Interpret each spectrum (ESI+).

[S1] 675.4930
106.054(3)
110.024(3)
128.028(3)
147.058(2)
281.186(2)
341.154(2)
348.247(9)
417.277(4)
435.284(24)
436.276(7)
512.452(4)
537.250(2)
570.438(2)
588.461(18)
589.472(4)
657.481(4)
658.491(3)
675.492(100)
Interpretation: Ion formula probably C37H68N2NaO7+. Class: Carboxylic acids and derivatives. RT = 9.1 min.
Annotated peaks: 106.054 = C6H6N2+•; 110.024 = C5H4NO2+; 281.186 = C15H25N2O3+; 570.438 = C32H60NO7+; 657.481 = C37H66N2NaO6+ (loss of H2O); 658.491 = C37H67N2NaO6+•; 675.492 = C37H68N2NaO7+ (precursor)
Chance of each structure for C37H68N2O7 [M+Na]+: 0.40 CC(C)CCCCCCCC=CCCC(=O)OC(CCCCCCCCCCCC(C)C)CC(=O)NCC(=O)NC(CO)C(=O)O; 0.06 CCCC=CCCCCCCCC(=O)OC(CCCCCCCCCC)CCCCCCCC(=O)NCC(=O)NC(CO)C(=O)O; 0.05 CCCCCC=CCCCCCCCC(=O)OC(CCCCCCCC)CCCCCCCC(=O)NCC(=O)NC(CO)C(=O)O; 0.49 none of these

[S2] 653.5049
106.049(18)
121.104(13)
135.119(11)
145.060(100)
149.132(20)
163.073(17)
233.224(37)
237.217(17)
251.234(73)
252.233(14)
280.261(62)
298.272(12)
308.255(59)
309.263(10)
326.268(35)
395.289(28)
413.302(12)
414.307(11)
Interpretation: Fragments with one fitting formula: 149.132 C11H17+. No confident formula. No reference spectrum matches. RT = 9.1 min

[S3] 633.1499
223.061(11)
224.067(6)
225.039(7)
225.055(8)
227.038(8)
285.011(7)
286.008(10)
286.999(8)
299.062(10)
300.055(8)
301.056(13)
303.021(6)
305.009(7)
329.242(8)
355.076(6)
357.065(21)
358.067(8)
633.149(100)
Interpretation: No confident formula. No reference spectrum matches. RT = 8.2 min

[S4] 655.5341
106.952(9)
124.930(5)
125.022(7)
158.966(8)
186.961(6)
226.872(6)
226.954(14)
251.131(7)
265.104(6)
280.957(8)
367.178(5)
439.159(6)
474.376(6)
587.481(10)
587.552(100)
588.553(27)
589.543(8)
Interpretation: Likely inorganic or metal-containing ion. RT = 11.6 min

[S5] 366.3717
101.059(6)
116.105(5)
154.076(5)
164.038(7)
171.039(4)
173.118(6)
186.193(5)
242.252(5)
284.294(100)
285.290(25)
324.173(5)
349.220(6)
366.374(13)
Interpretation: Ion formula probably C24H48NO+. A better scan would help confirm this. RT = 8.8 min

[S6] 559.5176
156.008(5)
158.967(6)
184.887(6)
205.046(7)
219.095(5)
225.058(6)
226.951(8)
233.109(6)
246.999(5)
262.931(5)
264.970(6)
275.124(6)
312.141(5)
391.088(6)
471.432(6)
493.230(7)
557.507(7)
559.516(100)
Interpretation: The ion is C34H68N2NaO2+. This ion alone may not settle the call. RT = 10.4 min

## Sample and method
Study organism: Coral
Instrument: Q Exactive
Study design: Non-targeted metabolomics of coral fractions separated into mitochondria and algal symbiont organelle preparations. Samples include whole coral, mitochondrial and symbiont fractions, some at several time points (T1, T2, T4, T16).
Study: Coral Organelles
Tags: Coral, non-targted metabolomics
